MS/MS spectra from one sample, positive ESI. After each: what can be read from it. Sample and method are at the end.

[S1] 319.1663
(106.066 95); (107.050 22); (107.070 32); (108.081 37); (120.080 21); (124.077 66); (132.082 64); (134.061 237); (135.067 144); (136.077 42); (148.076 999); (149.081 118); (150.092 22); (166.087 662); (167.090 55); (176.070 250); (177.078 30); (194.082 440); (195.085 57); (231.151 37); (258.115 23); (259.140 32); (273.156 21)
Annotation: Ion C17H23N2O4+, likely [M+H]+ of C17H22N2O4; structure open. Elutes at 3.9 min.
Peak assignments: 194.082 C10H12NO3+; 166.087 C9H12NO2+; 148.076 C9H10NO+; 135.067 C8H9NO+•; 134.061 C8H8NO+; 132.082 C9H10N+; 124.077 C7H10NO+; 106.066 C7H8N+

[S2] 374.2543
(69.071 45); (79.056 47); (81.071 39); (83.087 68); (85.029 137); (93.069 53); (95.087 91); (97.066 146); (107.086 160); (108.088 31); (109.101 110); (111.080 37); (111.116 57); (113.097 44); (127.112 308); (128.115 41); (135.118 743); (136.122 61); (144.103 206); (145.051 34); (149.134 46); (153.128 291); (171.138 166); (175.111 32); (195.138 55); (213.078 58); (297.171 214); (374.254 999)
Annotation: Ion C19H36NO6+, likely [M+H]+ of C19H35NO6; structure open. Elutes at 4.0 min.
Structure candidates for C19H35NO6 [M+H]+, most likely first: 0.12 CCCCCC(O)C1CCC(CC(=O)OC(CC(=O)[O-])C[N+](C)(C)C)O1 (in silico); 0.88 none of these
Peak assignments: 374.254 C19H36NO6+ precursor; 297.171 C16H25O5+ (loss of C3H11NO); 195.138 C12H19O2+; 171.138 C10H19O2+; 153.128 C10H17O+; 145.051 C6H9O4+; 144.103 C7H14NO2+; 135.118 C10H15+; 127.112 C8H15O+; 113.097 C7H13O+; 111.116 C8H15+; 111.080 C7H11O+; 109.101 C8H13+; 107.086 C8H11+; 97.066 C6H9O+; 85.029 C4H5O2+

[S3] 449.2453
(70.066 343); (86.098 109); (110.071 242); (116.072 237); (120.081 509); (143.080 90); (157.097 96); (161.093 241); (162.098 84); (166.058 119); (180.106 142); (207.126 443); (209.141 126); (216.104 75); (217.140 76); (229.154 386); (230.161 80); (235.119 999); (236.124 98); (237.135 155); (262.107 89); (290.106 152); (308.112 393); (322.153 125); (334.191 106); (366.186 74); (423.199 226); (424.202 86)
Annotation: Probably not a sample metabolite as such: magnesium adduct ion, MgC17H37N4O8+. Elutes at 3.7 min.

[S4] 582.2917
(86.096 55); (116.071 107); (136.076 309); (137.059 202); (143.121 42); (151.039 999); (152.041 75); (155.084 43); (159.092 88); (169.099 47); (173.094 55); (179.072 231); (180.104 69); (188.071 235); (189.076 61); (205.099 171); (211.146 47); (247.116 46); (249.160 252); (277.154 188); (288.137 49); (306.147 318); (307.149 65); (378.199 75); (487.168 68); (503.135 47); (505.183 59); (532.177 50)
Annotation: Ion C30H40N5O7+, likely [M+H]+ of C30H39N5O7; structure open. This scan alone may not settle the call. Elutes at 3.8 min.
Structure candidates for C30H39N5O7 [M+H]+, most likely first: 0.07 CCC(C)C(NC(=O)C(N)Cc1ccc(O)cc1)C(=O)NC(C(=O)NC(Cc1c[nH]c2ccccc12)C(=O)O)C(C)O (in silico); 0.05 CC(C)CC(NC(=O)C(N)Cc1ccc(O)cc1)C(=O)NC(C(=O)NC(Cc1c[nH]c2ccccc12)C(=O)O)C(C)O (in silico); 0.88 none of these
Peak assignments: 378.199 C14H28N5O7+; 249.160 C14H21N2O2+; 205.099 C11H13N2O2+; 188.071 C11H10NO2+; 179.072 C10H11O3+; 159.092 C10H11N2+; 151.039 C8H7O3+; 137.059 C6H7N3O+•; 136.076 C8H10NO+; 116.071 C5H10NO2+; 86.096 C5H12N+

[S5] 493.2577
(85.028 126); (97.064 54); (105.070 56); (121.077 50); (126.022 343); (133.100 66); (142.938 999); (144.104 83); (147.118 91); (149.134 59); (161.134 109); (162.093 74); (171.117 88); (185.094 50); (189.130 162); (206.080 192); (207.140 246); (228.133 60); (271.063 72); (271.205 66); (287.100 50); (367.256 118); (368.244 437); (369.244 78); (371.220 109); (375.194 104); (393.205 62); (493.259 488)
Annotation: Small ions: 171.117 C13H15+, 147.118 C11H15+, 121.077 C7H9N2+, 105.070 C8H9+, 85.028 C4H5O2+. Elutes at 3.8 min.

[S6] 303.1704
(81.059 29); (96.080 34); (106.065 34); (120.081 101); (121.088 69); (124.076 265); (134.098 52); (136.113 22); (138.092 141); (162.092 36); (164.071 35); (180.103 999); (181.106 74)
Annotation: Best ion formula, uncertain: C17H23N2O3+. Elutes at 3.5 min.
Peak assignments: 180.103 C10H14NO2+; 138.092 C8H12NO+; 134.098 C9H12N+; 124.076 C7H10NO+; 120.081 C8H10N+

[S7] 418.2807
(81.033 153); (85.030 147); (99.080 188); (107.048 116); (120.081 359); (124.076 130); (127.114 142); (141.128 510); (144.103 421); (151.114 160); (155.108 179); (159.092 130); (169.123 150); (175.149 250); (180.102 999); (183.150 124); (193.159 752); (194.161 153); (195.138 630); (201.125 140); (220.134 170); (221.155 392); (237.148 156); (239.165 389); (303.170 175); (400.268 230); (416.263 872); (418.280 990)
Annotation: Best ion formula, uncertain: C21H40NO7+. Elutes at 3.7 min.
Peak assignments: 418.280 C21H40NO7+ precursor; 239.165 C14H23O3+; 221.155 C14H21O2+; 220.134 C13H18NO2+; 195.138 C12H19O2+; 193.159 C13H21O+; 180.102 C10H14NO2+; 175.149 C13H19+; 169.123 C10H17O2+; 144.103 C7H14NO2+; 141.128 C9H17O+; 124.076 C7H10NO+; 120.081 C8H10N+; 99.080 C6H11O+; 81.033 C5H5O+

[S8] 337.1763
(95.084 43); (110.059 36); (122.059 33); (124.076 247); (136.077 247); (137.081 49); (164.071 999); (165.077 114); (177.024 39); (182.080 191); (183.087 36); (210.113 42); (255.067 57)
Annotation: Best ion formula, uncertain: C17H25N2O5+. Elutes at 3.8 min.
Peak assignments: 210.113 C11H16NO3+; 164.071 C9H10NO2+; 136.077 C8H10NO+; 124.076 C7H10NO+

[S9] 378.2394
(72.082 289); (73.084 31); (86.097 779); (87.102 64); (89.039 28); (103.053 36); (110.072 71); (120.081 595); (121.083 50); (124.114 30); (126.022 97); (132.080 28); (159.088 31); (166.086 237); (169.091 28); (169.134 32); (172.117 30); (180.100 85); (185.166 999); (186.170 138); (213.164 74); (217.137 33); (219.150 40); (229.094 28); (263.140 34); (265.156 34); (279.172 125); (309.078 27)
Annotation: [M+H]+ of C20H31N3O4; a weak lead is Val-Ile-Phe, CCC(C)C(NC(=O)C(N)C(C)C)C(=O)NC(Cc1ccccc1)C(=O)O or something close to it. Elutes at 3.6 min.
Structure candidates for C20H31N3O4 [M+H]+, most likely first: 0.19 Val-Leu-Phe, CC(C)CC(NC(=O)C(N)C(C)C)C(=O)NC(Cc1ccccc1)C(=O)O; 0.08 Val-Ile-Phe, CCC(C)C(NC(=O)C(N)C(C)C)C(=O)NC(Cc1ccccc1)C(=O)O; 0.73 none of these
Peak assignments: 279.172 C15H23N2O3+ (loss of C5H9NO); 219.150 C13H19N2O+; 213.164 C16H21+; 185.166 C10H21N2O+; 166.086 C9H12NO2+; 120.081 C8H10N+; 110.072 C5H8N3+; 86.097 C5H12N+

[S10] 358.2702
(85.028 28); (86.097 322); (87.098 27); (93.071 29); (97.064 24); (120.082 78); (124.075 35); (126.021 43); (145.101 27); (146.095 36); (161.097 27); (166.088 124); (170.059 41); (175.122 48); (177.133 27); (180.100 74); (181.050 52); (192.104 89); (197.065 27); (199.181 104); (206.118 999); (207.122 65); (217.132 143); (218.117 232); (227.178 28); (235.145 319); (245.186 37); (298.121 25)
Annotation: Best ion formula, uncertain: C18H36N3O4+. Some main peaks are unassigned, so the spectrum may be mixed. Elutes at 3.7 min.

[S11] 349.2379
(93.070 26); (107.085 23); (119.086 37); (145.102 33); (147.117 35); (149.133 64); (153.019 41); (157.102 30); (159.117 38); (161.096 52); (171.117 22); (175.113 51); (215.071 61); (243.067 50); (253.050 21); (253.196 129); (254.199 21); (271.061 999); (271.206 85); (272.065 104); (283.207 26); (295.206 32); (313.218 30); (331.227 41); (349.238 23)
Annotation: Ion C21H33O4+, likely [M+H]+ of C21H32O4; structure open. Some main peaks are unassigned, so the spectrum may be mixed. Elutes at 3.9 min.

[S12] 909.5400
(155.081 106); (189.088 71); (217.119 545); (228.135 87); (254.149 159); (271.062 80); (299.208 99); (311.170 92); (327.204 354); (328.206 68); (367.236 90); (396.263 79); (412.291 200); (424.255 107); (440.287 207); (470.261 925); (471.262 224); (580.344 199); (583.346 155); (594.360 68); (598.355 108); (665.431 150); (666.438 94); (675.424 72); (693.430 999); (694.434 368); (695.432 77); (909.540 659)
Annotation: Best ion formula, uncertain: C42H73N10O12+. Elutes at 3.9 min.
Peak assignments: 909.540 C42H73N10O12+ precursor; 299.208 C14H27N4O3+; 228.135 C10H18N3O3+; 217.119 C9H17N2O4+; 155.081 C5H9N5O+•

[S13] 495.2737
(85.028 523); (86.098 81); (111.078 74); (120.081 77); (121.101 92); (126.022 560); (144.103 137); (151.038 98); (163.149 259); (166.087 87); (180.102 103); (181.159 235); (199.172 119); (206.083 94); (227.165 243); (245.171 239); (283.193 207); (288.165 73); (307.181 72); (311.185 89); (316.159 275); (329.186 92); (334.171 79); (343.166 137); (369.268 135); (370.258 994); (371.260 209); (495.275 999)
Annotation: Ion C22H43N2O8S+, likely [M+H]+ of C22H42N2O8S; structure open. Elutes at 3.9 min.
Structure candidates for C22H42N2O8S [M+H]+, most likely first: 0.21 C[N+](C)(C)CC(CC(=O)[O-])OC(=O)CCCCCCCCCCCC(=O)NCCS(=O)(=O)O (in silico); 0.79 none of these
Peak assignments: 495.275 C22H43N2O8S+ precursor; 370.258 C20H36NO5+; 334.171 C15H28NO5S+; 329.186 C19H25N2O3+; 316.159 C15H26NO4S+; 311.185 C17H27O5+; 283.193 C19H25NO+•; 227.165 C13H23O3+; 181.159 C12H21O+; 180.102 C10H14NO2+; 166.087 C9H12NO2+; 163.149 C12H19+; 144.103 C7H14NO2+; 126.022 C2H8NO3S+; 120.081 C8H10N+; 85.028 C4H5O2+

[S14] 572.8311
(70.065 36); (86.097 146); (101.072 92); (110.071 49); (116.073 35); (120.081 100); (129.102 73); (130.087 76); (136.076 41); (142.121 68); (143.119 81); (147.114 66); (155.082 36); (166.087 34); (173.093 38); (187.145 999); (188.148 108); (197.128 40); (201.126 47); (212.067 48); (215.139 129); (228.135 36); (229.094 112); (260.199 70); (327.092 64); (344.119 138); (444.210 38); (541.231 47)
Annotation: Small ions: 143.119 C7H15N2O+, 120.081 C8H10N+, 101.072 C4H9N2O+, 86.097 C5H12N+. Elutes at 3.5 min.

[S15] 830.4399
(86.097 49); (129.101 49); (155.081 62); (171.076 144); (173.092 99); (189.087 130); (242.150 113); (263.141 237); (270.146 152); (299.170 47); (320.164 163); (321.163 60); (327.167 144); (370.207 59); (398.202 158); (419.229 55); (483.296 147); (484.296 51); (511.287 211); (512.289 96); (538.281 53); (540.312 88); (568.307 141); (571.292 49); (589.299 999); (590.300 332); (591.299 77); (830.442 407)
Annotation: Small ions: 173.092 C7H13N2O3+, 171.076 C7H11N2O3+. Elutes at 3.8 min.

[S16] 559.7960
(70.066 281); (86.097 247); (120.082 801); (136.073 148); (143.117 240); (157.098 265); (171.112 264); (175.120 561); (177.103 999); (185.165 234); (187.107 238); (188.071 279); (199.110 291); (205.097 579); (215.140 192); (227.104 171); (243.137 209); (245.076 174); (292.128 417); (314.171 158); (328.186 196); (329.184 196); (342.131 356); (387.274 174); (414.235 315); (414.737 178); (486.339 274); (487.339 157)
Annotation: Small ions: 120.082 C8H10N+, 86.097 C5H12N+. Possible markers: 120.082 (phenylalanine immonium), 86.097 (leucine or isoleucine immonium). Elutes at 3.7 min.

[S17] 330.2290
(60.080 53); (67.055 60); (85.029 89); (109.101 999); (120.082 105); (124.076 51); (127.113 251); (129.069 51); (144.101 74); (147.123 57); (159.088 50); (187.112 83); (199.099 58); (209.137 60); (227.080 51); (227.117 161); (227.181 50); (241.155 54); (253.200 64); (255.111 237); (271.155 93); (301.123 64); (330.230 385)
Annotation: The ion is C17H32NO5+. This scan alone may not settle the call. Elutes at 3.9 min.
Peak assignments: 330.230 C17H32NO5+ precursor; 271.155 C14H23O5+ (loss of C3H9N); 127.113 C8H15O+; 124.076 C7H10NO+; 109.101 C8H13+; 85.029 C4H5O2+; 67.055 C5H7+

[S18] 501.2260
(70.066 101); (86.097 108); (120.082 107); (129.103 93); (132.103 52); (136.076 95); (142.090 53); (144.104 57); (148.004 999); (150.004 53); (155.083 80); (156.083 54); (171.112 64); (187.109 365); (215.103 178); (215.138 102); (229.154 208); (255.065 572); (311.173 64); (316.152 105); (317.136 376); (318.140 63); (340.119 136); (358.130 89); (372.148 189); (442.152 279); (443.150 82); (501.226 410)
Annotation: Mass differences fit C3H9N to 442.152. Small ions: 136.076 C8H10NO+, 132.103 C6H14NO2+, 129.103 C6H13N2O+, 120.082 C8H10N+, 86.097 C5H12N+, 70.066 C4H8N+. Elutes at 3.6 min.

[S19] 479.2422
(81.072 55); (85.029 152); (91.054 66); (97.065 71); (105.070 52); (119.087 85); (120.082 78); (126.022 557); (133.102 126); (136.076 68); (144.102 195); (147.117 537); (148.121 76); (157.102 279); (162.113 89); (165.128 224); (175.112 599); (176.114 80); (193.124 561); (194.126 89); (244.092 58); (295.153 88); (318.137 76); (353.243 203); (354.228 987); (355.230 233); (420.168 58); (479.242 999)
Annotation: Small ions: 165.128 C11H17O+, 162.113 C7H16NO3+, 157.102 C12H13+, 147.117 C11H15+, 133.102 C10H13+, 105.070 C8H9+, 91.054 C7H7+, 85.029 C4H5O2+. Elutes at 3.6 min.

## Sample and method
Source: Acinonyx jubatus
MS platform: maXis
Preparation in this study: Dried feces extracted with methanol-water (1:1); sulfadimethoxine internal standard; C18 reverse-phase UHPLC with Bruker maXis Impact HD, positive ESI, data-dependent MS/MS.
Time: DAY 18
Health: healthy
Method: C18 positive ESI maXis
Material: feces
Dataset: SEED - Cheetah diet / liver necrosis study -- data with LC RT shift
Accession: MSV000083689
